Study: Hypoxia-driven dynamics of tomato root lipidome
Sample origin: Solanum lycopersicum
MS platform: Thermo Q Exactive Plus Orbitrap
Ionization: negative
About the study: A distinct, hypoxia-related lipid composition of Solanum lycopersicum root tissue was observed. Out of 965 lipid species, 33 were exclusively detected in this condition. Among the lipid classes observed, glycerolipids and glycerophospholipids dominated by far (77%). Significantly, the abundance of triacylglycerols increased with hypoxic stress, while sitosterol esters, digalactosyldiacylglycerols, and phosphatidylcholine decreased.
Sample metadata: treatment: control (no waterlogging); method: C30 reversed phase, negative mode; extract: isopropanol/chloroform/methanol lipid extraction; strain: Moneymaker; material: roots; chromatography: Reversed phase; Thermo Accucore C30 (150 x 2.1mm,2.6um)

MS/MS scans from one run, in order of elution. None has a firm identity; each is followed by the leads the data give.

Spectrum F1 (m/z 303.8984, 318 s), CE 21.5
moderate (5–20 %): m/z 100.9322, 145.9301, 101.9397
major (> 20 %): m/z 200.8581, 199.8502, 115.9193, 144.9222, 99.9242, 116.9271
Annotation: Likely inorganic or metal-containing ion.

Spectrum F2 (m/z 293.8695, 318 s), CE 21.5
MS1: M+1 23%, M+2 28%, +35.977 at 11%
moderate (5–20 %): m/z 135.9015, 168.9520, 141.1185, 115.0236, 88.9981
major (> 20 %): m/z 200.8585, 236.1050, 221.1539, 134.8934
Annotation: Likely inorganic or metal-containing ion.

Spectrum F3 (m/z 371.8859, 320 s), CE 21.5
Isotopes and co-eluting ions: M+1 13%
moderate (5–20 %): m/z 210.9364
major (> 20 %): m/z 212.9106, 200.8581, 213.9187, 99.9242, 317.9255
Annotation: Likely inorganic or metal-containing ion.

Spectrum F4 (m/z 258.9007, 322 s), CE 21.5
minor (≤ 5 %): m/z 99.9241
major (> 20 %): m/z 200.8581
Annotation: Likely inorganic or metal-containing ion. This scan alone may not settle the call.

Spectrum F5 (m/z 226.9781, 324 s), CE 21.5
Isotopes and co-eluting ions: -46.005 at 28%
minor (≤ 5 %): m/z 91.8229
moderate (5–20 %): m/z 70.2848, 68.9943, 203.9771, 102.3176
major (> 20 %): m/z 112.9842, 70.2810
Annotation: Likely inorganic or metal-containing ion. This scan alone may not settle the call.

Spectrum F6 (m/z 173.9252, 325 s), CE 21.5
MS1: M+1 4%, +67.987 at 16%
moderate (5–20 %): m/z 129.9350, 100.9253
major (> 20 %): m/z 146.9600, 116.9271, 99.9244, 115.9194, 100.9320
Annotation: Likely inorganic or metal-containing ion.

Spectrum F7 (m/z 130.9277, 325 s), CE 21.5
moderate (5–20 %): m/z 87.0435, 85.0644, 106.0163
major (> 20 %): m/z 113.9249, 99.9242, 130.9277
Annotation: Likely inorganic or metal-containing ion.

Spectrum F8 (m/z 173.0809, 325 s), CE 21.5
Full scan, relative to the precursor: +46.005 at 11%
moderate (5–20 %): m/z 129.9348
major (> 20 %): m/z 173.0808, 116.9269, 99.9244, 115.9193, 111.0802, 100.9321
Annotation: Likely inorganic or metal-containing ion.

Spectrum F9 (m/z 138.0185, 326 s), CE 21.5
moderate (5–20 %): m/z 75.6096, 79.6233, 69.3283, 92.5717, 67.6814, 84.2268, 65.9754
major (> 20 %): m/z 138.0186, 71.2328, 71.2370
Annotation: Likely inorganic or metal-containing ion. This scan alone may not settle the call.

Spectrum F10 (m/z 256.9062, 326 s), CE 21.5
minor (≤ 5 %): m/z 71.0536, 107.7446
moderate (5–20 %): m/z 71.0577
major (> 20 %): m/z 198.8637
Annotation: Likely inorganic or metal-containing ion.

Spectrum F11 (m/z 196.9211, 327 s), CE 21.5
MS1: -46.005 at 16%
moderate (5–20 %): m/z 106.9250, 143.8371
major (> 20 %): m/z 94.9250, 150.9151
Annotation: Likely inorganic or metal-containing ion. This scan alone may not settle the call.

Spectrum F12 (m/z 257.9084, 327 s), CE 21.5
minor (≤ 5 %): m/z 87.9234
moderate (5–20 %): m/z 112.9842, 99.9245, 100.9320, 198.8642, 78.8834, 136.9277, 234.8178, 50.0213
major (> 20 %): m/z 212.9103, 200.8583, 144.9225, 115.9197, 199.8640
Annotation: Likely inorganic or metal-containing ion.

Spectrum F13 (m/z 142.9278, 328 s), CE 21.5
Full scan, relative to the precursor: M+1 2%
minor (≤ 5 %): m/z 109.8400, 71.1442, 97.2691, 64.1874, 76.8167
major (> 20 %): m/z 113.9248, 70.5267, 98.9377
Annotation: Likely inorganic or metal-containing ion. This scan alone may not settle the call.

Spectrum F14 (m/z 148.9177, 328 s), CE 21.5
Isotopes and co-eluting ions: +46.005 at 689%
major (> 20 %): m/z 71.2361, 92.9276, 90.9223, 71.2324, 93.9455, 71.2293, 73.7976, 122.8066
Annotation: Likely inorganic or metal-containing ion.

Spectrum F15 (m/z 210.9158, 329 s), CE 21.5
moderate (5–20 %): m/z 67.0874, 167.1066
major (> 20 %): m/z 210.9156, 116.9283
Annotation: Likely inorganic or metal-containing ion. This scan alone may not settle the call.

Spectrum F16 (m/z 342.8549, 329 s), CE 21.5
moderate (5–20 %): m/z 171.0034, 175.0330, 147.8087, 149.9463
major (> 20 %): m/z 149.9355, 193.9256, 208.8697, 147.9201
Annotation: Likely inorganic or metal-containing ion.

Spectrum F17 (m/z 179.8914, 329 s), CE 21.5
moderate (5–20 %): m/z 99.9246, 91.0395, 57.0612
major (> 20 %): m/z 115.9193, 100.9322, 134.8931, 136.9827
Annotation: Likely inorganic or metal-containing ion.

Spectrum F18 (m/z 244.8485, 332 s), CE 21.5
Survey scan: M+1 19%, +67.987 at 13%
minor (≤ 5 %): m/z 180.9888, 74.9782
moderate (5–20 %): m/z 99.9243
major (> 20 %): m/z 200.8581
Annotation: Likely inorganic or metal-containing ion. This scan alone may not settle the call.

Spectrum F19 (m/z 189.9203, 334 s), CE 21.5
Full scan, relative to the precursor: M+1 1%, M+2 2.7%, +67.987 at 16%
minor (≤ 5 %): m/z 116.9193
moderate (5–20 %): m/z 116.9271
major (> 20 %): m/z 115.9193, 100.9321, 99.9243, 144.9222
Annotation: Likely inorganic or metal-containing ion.

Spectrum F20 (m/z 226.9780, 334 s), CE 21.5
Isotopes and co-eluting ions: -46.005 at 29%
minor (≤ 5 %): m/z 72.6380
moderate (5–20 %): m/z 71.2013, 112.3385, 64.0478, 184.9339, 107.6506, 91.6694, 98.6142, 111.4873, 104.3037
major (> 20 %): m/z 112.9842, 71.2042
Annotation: Likely inorganic or metal-containing ion. This scan alone may not settle the call.

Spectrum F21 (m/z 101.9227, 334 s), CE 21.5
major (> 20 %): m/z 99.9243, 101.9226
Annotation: Likely inorganic or metal-containing ion. This scan alone may not settle the call. The spectrum may be mixed.

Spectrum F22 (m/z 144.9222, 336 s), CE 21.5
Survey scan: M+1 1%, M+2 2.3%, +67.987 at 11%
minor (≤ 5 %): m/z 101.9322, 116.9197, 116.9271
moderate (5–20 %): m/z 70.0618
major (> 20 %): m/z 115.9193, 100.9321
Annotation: Likely inorganic or metal-containing ion.

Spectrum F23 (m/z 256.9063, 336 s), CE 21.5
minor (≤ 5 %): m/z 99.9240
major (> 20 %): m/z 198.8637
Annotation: Likely inorganic or metal-containing ion. This scan alone may not settle the call.

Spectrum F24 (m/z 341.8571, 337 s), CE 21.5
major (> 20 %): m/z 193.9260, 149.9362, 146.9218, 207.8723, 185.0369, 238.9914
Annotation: Likely inorganic or metal-containing ion.

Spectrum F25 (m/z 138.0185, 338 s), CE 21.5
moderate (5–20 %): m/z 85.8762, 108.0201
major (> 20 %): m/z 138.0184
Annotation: Likely inorganic or metal-containing ion. This scan alone may not settle the call.

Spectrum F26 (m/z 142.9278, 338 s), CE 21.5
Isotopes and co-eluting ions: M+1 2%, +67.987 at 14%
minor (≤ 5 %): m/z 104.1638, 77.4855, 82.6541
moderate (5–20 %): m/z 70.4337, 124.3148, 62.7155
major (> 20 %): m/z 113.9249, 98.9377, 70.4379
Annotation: Likely inorganic or metal-containing ion. This scan alone may not settle the call.

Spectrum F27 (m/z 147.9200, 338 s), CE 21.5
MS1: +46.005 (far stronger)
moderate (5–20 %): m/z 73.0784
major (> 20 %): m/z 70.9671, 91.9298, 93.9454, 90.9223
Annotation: Likely inorganic or metal-containing ion.

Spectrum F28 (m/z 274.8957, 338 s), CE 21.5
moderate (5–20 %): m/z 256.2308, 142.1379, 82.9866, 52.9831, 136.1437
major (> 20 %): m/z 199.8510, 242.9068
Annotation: Likely inorganic or metal-containing ion.

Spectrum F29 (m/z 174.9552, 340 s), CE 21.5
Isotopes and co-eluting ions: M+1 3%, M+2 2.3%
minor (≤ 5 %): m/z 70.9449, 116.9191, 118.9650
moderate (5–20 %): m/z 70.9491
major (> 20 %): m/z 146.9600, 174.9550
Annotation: Likely inorganic or metal-containing ion.
